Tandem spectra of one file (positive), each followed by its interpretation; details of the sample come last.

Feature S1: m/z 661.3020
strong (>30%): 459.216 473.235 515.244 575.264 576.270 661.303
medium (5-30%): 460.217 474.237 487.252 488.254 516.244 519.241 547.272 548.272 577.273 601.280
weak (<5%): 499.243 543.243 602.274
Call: Neutral losses: C2H4O2 to 601.280, C6H10O4 to 515.244. Retention 528 s.

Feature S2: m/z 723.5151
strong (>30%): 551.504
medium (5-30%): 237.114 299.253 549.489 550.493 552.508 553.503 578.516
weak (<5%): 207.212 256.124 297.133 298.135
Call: Ion C38H76O10P+, likely [M+H]+ of C38H75O10P; structure open. Class: Glycerophospholipids. Retention 532 s.
Peaks:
  m/z 551.504 C35H67O4+
  m/z 549.489 C35H65O4+
  m/z 297.133 C15H21O6+

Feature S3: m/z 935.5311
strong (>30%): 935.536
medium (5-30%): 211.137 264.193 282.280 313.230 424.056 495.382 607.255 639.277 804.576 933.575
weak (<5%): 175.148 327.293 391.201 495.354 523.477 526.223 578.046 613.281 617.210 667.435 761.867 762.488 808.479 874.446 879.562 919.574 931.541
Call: Tentative composition C48H80NaO16+. Another ion of the same compound would help confirm this. Retention 520 s.

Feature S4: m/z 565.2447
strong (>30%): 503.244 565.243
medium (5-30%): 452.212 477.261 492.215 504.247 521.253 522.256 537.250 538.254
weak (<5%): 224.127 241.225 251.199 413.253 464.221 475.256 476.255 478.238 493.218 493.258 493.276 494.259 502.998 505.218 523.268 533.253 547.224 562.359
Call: Neutral losses: CO to 537.250, CO2 to 521.253. Retention 514 s.

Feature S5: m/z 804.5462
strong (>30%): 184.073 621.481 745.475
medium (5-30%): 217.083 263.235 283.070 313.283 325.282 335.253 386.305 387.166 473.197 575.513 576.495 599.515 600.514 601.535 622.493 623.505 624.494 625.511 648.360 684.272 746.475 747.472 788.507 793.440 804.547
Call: Tentative composition C44H80NNaO8P+. This scan alone may not settle the call. Retention 529 s.
Peaks:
  m/z 804.547 precursor
  m/z 746.475 C40H70NNaO8P+ loss of C4H10
  m/z 745.475 C41H71NaO8P+ loss of C3H9N
  m/z 648.360 C33H56NNaO8P+
  m/z 623.505 C41H67O4+
  m/z 601.535 C43H69O+
  m/z 600.514 C42H66NO+
  m/z 576.495 C34H67NNaO4+
  m/z 386.305 C25H40NO2+
  m/z 283.070 C11H17NaO5P+
  m/z 263.235 C16H32NaO+

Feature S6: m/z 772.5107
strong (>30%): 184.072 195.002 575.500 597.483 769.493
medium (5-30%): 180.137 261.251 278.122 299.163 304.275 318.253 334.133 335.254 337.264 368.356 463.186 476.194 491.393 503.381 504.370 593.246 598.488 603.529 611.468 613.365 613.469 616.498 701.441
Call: Probably PS 35:3, C41H74NO10P, as [M+H]+. Retention 522 s.
Peaks:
  m/z 616.498 C39H69O3P+•
  m/z 611.468 C39H63O5+
  m/z 597.483 C32H70O7P+
  m/z 504.370 C30H50NO5+
  m/z 491.393 C27H55O7+
  m/z 334.133 C18H23O4P+•
  m/z 184.072 C5H15NO4P+

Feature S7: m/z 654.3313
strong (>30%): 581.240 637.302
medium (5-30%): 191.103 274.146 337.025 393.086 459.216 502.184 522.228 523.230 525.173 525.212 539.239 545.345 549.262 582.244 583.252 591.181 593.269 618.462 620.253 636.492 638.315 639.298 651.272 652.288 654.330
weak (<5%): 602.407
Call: Tentative composition C33H54NO8P2+. The call may need more than this one scan. Retention 500 s.
Structure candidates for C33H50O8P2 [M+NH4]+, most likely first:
  CC(C)(C)c1ccc(OP2(=O)OCC3(CO2)COP(=O)(Oc2ccc(C(C)(C)C)cc2C(C)(C)C)OC3)c(C(C)(C)C)c1: 34%
  none of these: 66%
Peaks:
  m/z 654.330 precursor
  m/z 638.315 C33H52O8P2+•
  m/z 637.302 C33H51O8P2+ loss of NH3
  m/z 581.240 C29H43O8P2+ loss of C4H11N
  m/z 522.228 C27H40O6P2+•
  m/z 393.086 C15H23O8P2+

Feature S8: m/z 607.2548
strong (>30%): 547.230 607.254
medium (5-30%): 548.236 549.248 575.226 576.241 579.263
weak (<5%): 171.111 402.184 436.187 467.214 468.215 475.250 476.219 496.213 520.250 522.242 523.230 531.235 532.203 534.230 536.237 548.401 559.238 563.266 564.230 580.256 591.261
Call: Tentative composition C35H35N4O6+. The call may need more than this one scan. Retention 528 s.

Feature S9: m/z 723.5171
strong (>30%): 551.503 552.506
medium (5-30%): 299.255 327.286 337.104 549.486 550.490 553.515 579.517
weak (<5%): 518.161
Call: Tentative composition C38H76O10P+. Retention 502 s.
Peaks:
  m/z 551.503 C35H67O4+
  m/z 549.486 C35H65O4+
  m/z 337.104 C13H22O8P+

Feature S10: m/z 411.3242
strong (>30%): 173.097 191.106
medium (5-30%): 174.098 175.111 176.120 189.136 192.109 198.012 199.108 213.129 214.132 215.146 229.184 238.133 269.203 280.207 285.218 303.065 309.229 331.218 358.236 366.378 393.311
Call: The ion is C28H43O2+. This scan alone may not settle the call. Retention 510 s.
Structure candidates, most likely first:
  Ergosterol peroxide, CC(C)C(C)C=CC(C)C1CCC2C1(C)CCC1C23C=CC2(CC(O)CCC12C)OO3 as [M+H-H2O]+: 30%
  (6alpha,22E)-6-Hydroxy-4,7,22-ergostatrien-3-one, CC(C)C(C)C=CC(C)C1CCC2C3=CC(O)C4=CC(=O)CCC4(C)C3CCC21C as [M+H]+: 10%
  cyathisterone, CC(C)C(C)C=CC(C)C1CCC2C3=CC(=O)C4CC(=O)CCC4(C)C3CCC21C as [M+H]+: 9%
  none of these: 51%
Peaks:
  m/z 191.106 C12H15O2+
  m/z 176.120 C12H16O+•
  m/z 175.111 C12H15O+
  m/z 173.097 C12H13O+

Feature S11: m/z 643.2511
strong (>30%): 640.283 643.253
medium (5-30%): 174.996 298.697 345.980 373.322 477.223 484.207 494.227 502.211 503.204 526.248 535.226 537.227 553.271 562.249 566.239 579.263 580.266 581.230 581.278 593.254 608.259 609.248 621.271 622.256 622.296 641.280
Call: Tentative composition C36H36N4NaO6+. Another ion of the same compound would help confirm this. Retention 505 s.

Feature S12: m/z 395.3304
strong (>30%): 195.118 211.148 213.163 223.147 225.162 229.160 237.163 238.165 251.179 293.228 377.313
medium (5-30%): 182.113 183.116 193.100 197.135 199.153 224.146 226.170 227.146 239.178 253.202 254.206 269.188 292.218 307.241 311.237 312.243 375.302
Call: Ion C28H43O+, likely [M+H]+ of C28H42O; structure open. Retention 534 s.

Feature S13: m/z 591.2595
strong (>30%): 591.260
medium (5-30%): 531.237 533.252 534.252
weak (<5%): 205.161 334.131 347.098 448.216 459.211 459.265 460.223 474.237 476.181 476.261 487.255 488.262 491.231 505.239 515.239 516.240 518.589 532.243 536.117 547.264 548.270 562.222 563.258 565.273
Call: Neutral losses: C2H4O2 to 531.237. Tentative formulas, best first: C30H38F3N4O3S+ 0.11. Retention 527 s.

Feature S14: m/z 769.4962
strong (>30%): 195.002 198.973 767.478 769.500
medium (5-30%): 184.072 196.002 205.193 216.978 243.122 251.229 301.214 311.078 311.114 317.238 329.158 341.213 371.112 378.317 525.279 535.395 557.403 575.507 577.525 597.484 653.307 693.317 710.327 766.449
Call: Tentative composition C40H75NaO10P+. Retention 513 s.

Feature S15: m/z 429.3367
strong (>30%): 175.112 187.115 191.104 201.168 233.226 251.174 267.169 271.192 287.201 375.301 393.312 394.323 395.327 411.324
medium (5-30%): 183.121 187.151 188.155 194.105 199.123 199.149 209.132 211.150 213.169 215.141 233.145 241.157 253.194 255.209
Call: The ion is C28H45O3+. Retention 535 s.

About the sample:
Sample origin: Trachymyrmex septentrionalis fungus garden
Mass spectrometer: maXis
Sample: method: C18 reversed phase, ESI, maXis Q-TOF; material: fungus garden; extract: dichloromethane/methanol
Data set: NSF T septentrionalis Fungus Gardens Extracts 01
